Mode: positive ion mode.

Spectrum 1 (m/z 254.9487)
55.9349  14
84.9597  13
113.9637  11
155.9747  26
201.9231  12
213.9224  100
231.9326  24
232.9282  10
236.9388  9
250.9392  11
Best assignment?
Likely inorganic or metal-containing ion. (p = 0.80). tR 6.7 min.

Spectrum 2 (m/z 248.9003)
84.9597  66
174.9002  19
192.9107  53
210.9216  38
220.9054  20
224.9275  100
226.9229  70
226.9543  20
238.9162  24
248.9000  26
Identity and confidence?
Likely inorganic or metal-containing ion. (p = 0.80). tR 6.9 min.

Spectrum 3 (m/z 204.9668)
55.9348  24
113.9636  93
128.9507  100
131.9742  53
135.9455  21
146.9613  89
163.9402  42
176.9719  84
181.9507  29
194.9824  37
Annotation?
Likely inorganic or metal-containing ion. (p = 0.80). tR 6.6 min.

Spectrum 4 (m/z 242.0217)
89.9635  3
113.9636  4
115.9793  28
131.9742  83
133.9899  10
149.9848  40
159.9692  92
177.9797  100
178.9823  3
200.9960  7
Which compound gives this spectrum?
Likely inorganic or metal-containing ion. (p = 0.80). tR 6.5 min.

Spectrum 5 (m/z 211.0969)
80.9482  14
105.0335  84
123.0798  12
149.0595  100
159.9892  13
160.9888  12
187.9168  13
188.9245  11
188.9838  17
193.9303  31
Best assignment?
Unassigned. tR 7.3 min.

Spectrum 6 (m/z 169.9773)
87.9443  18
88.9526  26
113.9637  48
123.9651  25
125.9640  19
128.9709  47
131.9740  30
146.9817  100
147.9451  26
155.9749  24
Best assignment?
Likely inorganic or metal-containing ion. (p = 0.80). tR 6.7 min.

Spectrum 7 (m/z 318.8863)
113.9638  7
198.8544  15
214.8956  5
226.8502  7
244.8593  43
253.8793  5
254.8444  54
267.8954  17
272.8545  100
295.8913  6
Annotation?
Likely inorganic or metal-containing ion. (p = 0.80). tR 6.8 min.

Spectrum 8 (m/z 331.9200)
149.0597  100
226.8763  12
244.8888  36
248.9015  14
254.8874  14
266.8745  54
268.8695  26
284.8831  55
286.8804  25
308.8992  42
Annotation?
Likely inorganic or metal-containing ion. (p = 0.80). tR 6.7 min.

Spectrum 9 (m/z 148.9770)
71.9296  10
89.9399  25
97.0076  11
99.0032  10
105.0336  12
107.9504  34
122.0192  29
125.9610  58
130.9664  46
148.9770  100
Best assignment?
Likely inorganic or metal-containing ion. (p = 0.80). tR 7.1 min.

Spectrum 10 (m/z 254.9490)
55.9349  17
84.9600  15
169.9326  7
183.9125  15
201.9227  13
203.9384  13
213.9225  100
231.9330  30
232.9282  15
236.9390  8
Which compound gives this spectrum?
Likely inorganic or metal-containing ion. (p = 0.80). tR 7.2 min.

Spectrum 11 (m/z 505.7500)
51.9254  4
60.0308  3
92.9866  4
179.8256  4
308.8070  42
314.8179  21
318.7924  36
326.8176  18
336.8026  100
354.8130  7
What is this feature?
Likely inorganic or metal-containing ion. (p = 0.80). tR 6.5 min.

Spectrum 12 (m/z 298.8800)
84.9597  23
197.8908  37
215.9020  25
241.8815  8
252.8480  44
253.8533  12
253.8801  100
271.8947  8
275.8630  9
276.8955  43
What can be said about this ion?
Likely inorganic or metal-containing ion. (p = 0.65). tR 6.8 min.

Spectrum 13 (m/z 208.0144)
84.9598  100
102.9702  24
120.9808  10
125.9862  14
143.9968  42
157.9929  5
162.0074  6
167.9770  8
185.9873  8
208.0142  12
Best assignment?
Likely inorganic or metal-containing ion. (p = 0.80). tR 6.6 min.

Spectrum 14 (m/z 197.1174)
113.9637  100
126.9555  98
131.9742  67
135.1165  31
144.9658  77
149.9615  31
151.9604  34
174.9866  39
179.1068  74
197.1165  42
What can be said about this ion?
The ion is C11H17O3+. Much of the strong signal is not assigned to this ion. tR 6.9 min.

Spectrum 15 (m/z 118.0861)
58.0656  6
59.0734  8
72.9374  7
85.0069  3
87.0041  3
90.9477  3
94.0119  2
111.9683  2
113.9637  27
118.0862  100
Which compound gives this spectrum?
Tentative composition C5H12NO2+. tR 6.6 min.

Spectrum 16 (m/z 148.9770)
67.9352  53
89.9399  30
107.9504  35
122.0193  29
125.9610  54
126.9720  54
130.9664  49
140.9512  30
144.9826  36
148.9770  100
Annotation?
Likely inorganic or metal-containing ion. (p = 0.80). tR 6.6 min.

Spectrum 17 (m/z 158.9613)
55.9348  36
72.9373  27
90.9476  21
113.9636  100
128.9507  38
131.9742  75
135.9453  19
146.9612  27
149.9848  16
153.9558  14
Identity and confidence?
Likely inorganic or metal-containing ion. (p = 0.80). tR 6.6 min.

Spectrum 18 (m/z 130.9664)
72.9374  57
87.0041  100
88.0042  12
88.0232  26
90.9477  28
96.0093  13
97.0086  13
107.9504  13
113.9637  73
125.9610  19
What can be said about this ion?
Probably not a sample metabolite as such: iron adduct ion, FeC2H5NO2+. (p = 0.97). tR 7.3 min.

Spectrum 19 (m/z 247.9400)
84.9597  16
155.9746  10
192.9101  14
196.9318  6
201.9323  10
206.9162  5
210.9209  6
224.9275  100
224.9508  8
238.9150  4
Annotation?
Likely inorganic or metal-containing ion. (p = 0.80). tR 6.7 min.

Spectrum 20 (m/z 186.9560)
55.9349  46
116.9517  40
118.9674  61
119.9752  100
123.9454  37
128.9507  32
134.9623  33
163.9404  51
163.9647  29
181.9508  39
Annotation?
Likely inorganic or metal-containing ion. (p = 0.80). tR 6.5 min.

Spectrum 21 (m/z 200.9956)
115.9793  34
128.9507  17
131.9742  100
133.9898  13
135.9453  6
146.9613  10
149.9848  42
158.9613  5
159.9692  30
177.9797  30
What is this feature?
Likely inorganic or metal-containing ion. (p = 0.80). tR 6.5 min.

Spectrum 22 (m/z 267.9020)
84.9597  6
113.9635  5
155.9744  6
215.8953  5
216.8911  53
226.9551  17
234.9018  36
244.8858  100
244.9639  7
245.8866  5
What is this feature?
Likely inorganic or metal-containing ion. (p = 0.80). tR 6.6 min.

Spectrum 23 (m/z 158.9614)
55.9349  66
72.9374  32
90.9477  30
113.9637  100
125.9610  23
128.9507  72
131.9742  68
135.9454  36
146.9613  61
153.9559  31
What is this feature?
Likely inorganic or metal-containing ion. (p = 0.80). tR 7.1 min.

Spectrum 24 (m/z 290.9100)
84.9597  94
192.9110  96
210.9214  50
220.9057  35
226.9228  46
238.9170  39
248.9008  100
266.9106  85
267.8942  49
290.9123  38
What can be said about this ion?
Likely inorganic or metal-containing ion. (p = 0.80). tR 6.7 min.

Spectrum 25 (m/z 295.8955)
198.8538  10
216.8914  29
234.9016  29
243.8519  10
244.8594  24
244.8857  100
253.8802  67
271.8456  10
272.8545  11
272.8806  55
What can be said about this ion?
Likely inorganic or metal-containing ion. (p = 0.80). tR 6.9 min.

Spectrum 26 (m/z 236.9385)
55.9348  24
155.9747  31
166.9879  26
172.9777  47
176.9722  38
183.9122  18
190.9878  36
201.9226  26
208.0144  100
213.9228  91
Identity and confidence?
Likely inorganic or metal-containing ion. (p = 0.80). tR 6.7 min.

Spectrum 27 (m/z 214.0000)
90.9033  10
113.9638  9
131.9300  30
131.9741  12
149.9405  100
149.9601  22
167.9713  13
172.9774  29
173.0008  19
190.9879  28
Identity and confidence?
Likely inorganic or metal-containing ion. (p = 0.80). tR 6.8 min.

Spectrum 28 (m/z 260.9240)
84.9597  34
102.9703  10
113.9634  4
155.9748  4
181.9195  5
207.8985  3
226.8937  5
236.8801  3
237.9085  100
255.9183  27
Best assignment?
Likely inorganic or metal-containing ion. (p = 0.80). tR 6.8 min.

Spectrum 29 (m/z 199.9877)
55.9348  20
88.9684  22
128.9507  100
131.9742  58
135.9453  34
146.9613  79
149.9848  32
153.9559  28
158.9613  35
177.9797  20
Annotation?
Likely inorganic or metal-containing ion. (p = 0.80). tR 6.9 min.

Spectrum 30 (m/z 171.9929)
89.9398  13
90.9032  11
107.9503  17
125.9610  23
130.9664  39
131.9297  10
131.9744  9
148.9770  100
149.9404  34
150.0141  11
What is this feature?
Likely inorganic or metal-containing ion. (p = 0.80). tR 6.6 min.

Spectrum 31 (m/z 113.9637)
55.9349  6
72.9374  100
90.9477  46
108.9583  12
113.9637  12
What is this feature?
Probably not a sample metabolite as such: iron adduct ion, FeC2H4NO+. (p = 0.97). tR 7.2 min.

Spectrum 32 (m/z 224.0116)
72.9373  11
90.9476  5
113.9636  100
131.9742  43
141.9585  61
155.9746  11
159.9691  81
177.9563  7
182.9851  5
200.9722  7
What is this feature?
Likely inorganic or metal-containing ion. (p = 0.80). tR 6.4 min.

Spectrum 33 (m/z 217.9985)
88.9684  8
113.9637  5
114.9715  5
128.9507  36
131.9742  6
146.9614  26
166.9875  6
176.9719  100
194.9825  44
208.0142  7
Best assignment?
Likely inorganic or metal-containing ion. (p = 0.80). tR 6.5 min.

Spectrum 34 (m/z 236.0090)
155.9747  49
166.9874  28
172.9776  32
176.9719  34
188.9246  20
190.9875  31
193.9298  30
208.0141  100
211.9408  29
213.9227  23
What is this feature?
Likely inorganic or metal-containing ion. (p = 0.80). tR 6.6 min.

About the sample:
Acquired on: Q Exactive
Study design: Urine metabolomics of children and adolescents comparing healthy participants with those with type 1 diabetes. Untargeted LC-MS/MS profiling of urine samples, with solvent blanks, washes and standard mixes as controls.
Run type: blank
Method: C18 RP-UHPLC positive mode, Q Exactive
Title: SEED Grants - - Urine
Keywords: GNPS, Urine, SEED Grants, Metabolomics
